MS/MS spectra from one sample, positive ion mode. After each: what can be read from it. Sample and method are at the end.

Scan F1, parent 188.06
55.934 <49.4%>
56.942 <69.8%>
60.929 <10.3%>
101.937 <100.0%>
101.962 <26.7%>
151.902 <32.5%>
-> Reads as inorganic or metal-containing ion. This scan alone may not settle the call. RT 0 s.

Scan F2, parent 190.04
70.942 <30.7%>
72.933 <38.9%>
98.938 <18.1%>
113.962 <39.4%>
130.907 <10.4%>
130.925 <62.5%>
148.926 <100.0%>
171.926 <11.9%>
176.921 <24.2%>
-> Reads as inorganic or metal-containing ion. This scan alone may not settle the call. RT 1 s.

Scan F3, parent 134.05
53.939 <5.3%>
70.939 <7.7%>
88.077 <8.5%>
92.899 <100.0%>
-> Reads as inorganic or metal-containing ion. RT 1 s.

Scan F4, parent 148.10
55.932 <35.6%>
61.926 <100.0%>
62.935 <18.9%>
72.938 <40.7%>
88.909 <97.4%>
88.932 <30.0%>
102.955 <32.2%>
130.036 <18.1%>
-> Reads as inorganic or metal-containing ion. This scan alone may not settle the call. RT 1 s.

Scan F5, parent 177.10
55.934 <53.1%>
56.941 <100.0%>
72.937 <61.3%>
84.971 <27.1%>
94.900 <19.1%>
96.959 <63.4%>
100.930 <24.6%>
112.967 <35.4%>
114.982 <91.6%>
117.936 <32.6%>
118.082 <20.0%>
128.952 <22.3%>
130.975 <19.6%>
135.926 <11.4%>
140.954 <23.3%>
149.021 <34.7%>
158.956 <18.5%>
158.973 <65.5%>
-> Reads as inorganic or metal-containing ion. RT 1 s.

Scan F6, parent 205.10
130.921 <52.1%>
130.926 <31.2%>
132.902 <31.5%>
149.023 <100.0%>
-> Reads as inorganic or metal-containing ion. This scan alone may not settle the call. RT 2 s.

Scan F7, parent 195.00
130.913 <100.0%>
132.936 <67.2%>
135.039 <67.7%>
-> Reads as inorganic or metal-containing ion. This scan alone may not settle the call. RT 2 s.

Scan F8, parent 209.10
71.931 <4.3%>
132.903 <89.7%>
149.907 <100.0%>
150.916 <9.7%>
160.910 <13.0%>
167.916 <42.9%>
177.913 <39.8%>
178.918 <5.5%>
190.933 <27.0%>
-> Reads as inorganic or metal-containing ion. RT 2 s.

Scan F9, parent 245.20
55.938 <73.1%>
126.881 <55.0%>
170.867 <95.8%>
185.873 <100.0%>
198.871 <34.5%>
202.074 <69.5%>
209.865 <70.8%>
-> Reads as inorganic or metal-containing ion. This scan alone may not settle the call. RT 2 s.

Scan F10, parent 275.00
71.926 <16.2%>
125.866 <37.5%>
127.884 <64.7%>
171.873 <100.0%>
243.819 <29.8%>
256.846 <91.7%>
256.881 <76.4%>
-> Reads as inorganic or metal-containing ion. RT 2 s.

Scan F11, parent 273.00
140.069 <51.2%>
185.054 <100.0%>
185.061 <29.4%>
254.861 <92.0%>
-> Reads as inorganic or metal-containing ion. This scan alone may not settle the call. RT 3 s.

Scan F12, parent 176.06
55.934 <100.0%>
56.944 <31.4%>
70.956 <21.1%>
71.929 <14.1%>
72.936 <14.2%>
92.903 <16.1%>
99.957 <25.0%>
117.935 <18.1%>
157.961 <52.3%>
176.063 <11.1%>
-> Reads as inorganic or metal-containing ion. RT 3 s.

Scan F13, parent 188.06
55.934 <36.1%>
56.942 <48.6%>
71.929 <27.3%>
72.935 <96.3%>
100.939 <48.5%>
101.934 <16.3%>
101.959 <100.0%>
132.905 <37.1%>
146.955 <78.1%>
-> Reads as inorganic or metal-containing ion. This scan alone may not settle the call. RT 3 s.

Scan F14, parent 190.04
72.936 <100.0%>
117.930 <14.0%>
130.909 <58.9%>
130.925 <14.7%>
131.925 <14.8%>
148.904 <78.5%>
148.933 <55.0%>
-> Reads as inorganic or metal-containing ion. This scan alone may not settle the call. RT 3 s.

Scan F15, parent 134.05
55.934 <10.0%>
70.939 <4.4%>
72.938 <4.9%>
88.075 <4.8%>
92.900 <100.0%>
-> Reads as inorganic or metal-containing ion. RT 3 s.

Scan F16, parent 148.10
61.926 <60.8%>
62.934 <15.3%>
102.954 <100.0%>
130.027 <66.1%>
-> Reads as inorganic or metal-containing ion. RT 3 s.

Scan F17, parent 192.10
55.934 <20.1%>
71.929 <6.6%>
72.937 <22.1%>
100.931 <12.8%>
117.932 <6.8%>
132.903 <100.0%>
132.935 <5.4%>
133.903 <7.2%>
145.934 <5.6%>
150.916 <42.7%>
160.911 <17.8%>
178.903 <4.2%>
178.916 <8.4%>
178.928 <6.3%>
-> Reads as inorganic or metal-containing ion. RT 4 s.

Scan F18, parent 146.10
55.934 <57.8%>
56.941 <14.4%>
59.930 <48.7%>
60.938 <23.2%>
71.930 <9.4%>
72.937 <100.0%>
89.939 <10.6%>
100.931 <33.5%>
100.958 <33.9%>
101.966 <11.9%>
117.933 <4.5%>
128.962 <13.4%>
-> Reads as inorganic or metal-containing ion. RT 4 s.

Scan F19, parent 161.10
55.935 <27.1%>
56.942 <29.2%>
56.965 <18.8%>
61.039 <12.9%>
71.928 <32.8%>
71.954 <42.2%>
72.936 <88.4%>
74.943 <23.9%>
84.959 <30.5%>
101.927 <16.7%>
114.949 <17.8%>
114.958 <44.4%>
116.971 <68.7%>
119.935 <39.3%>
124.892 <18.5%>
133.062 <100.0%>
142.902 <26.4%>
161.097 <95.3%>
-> Reads as inorganic or metal-containing ion. This scan alone may not settle the call. RT 4 s.

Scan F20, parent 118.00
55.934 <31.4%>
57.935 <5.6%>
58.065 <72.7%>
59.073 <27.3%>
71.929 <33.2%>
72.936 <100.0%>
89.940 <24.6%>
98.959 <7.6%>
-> Reads as inorganic or metal-containing ion. RT 4 s.

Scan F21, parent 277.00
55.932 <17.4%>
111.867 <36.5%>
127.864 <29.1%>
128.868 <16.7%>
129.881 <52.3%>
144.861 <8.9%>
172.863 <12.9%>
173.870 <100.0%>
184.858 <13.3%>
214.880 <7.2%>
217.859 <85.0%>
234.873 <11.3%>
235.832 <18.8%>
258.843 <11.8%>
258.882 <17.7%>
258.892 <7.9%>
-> Reads as inorganic or metal-containing ion. RT 4 s.

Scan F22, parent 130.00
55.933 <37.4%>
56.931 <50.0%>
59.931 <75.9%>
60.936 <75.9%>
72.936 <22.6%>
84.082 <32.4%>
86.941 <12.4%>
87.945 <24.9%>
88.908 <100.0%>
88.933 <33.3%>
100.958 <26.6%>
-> Reads as inorganic or metal-containing ion. The spectrum may be mixed. RT 4 s.

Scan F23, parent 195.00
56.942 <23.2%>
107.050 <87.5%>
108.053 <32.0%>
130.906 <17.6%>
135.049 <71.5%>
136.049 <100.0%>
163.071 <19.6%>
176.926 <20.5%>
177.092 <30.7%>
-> Reads as inorganic or metal-containing ion. This scan alone may not settle the call. RT 5 s.

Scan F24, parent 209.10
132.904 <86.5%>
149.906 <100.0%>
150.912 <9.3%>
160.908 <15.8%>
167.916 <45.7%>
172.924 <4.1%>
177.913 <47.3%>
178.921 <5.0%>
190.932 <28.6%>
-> Reads as inorganic or metal-containing ion. RT 5 s.

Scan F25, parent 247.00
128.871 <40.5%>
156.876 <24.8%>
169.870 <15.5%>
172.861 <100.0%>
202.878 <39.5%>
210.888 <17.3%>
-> Reads as inorganic or metal-containing ion. This scan alone may not settle the call. RT 5 s.

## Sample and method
Instrument: ABI Sciex 5600 TripleTOF
Run type: standard
Sample: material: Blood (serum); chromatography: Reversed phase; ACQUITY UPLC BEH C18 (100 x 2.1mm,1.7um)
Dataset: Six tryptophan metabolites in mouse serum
